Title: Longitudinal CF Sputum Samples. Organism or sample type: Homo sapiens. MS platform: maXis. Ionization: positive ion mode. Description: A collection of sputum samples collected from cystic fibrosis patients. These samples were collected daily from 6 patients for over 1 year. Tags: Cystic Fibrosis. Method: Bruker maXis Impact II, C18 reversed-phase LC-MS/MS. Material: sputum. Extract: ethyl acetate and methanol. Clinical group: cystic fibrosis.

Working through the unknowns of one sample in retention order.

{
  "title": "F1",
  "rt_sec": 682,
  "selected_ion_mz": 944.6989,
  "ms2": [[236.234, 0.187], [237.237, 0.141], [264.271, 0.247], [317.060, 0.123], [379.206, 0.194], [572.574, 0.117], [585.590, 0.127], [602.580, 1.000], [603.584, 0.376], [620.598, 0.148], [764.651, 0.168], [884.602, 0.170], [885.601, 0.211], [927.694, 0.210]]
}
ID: Best ion formula, uncertain: C52H98NO13+.

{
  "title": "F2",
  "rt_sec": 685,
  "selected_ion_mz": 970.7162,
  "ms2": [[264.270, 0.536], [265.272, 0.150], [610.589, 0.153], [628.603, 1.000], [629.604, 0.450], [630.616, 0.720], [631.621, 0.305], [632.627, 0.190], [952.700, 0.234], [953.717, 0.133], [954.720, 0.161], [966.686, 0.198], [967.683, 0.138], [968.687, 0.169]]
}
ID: Ion formula C54H100NO13+; adduct and structure open.

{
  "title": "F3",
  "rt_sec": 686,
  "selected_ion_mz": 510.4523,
  "ms2": [[82.065, 0.109, "C5H8N+"], [123.044, 0.140, "C7H7O2+"], [169.048, 0.096], [181.075, 0.117], [225.240, 0.095], [236.236, 0.969, "C16H30N+"], [237.240, 0.250], [252.269, 0.436], [253.150, 0.096], [254.247, 0.220, "C16H32NO+"], [264.267, 1.000, "C18H34N+"], [265.269, 0.306], [282.279, 0.204, "C18H36NO+"], [510.453, 0.454, "C31H60NO4+ (precursor)"]]
}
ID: Best ion formula, uncertain: C31H60NO4+. A better scan would help confirm this. (p = 0.75)

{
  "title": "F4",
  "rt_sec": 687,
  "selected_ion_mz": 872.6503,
  "ms2": [[184.074, 1.000], [655.434, 0.108], [687.567, 0.094], [689.584, 0.090], [804.541, 0.114], [811.551, 0.296], [813.577, 0.665, "C47H83NaO7P+ (C3H9N lost)"], [814.586, 0.311], [815.598, 0.247], [816.594, 0.138], [817.598, 0.156], [818.635, 0.119, "C47H90NNaO6P+ (C3H2O lost)"], [870.636, 0.209], [872.653, 0.828, "C50H92NNaO7P+ (precursor)"]]
}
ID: Best ion formula, uncertain: C50H92NNaO7P+. Another ion of the same compound would help confirm this. (p = 0.85)

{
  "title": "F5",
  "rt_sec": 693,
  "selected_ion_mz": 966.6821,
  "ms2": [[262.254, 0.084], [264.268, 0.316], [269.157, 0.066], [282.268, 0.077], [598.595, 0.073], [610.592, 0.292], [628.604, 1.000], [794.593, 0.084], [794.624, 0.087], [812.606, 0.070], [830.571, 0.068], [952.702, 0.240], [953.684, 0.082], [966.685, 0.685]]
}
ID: Best ion formula, uncertain: C54H96NO13+. A better scan would help confirm this.

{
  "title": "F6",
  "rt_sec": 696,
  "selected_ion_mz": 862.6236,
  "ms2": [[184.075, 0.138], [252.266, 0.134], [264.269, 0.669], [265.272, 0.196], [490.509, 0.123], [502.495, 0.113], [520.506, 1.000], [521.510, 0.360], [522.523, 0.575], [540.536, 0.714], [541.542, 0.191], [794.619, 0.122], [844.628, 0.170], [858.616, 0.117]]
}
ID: Likely formula C46H87NO13 ([M+H]+, ion C46H88NO13+).

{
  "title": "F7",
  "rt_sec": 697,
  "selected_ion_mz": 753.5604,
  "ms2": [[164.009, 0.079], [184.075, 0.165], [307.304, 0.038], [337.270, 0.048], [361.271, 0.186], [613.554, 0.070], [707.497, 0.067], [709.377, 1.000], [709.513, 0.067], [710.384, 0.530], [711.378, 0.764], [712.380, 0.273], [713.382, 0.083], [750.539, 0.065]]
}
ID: Best ion formula, uncertain: C43H79NO7P+. What was isolated is the M+1 isotope of that ion.

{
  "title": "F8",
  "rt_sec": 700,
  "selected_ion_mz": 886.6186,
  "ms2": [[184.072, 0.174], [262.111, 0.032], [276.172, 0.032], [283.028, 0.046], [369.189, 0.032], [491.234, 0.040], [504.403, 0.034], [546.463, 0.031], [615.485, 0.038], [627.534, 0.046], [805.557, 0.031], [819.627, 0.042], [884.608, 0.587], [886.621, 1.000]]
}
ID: Ion formula C46H89NNaO13+; adduct and structure open. Another ion of the same compound would help confirm this.
